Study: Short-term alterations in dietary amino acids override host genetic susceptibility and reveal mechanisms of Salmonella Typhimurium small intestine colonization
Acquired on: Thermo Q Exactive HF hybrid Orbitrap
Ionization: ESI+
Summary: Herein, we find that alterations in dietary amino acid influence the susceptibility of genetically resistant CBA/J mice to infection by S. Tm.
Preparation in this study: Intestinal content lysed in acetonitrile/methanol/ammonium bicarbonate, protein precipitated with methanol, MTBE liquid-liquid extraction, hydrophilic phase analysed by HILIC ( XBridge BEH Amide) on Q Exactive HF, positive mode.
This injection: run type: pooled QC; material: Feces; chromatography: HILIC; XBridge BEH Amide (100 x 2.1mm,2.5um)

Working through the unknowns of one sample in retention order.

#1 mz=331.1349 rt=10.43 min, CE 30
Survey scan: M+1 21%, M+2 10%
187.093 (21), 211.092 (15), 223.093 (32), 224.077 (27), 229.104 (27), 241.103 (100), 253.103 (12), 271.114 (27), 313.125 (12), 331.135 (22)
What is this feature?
Mass differences fit H2O to 313.125, C2H4O2 to 271.114. Ranked ion formulas (unconfirmed): C10H23N2O10+ (85% of fragment height). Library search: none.

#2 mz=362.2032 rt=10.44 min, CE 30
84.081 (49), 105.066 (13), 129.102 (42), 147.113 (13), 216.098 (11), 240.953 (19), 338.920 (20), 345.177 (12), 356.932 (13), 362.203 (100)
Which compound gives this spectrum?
Best ion formula, uncertain: C14H28N5O6+. Confidence 0.57.
Peak assignments: 362.203 precursor; 345.177 C14H25N4O6+ (NH3 lost); 216.098 C8H14N3O4+ (C6H14N2O2 lost); 147.113 C6H15N2O2+; 129.102 C6H13N2O+; 105.066 C3H9N2O2+; 84.081 C5H10N+
Ranked candidates for C14H27N5O6 [M+H]+: serylglutaminyllysine, NCCCCC(NC(=O)C(CCC(N)=O)NC(=O)C(N)CO)C(=O)O, p=5%; Lys-Thr-Asn, CC(O)C(NC(=O)C(N)CCCCN)C(=O)NC(CC(N)=O)C(=O)O, p=4%; Lys-Ser-Gln, NCCCCC(N)C(=O)NC(CO)C(=O)NC(CCC(N)=O)C(=O)O, p=4%; Asn-Lys-Thr, CC(O)C(NC(=O)C(CCCCN)NC(=O)C(N)CC(N)=O)C(=O)O, p=3%; something else, p=84%

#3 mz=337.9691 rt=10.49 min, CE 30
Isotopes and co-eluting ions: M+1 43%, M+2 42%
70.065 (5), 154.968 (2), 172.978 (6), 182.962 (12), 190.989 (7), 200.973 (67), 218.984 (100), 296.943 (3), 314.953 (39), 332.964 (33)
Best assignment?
Reads as inorganic or metal-containing ion. This scan alone may not settle the call. Confidence 0.78.
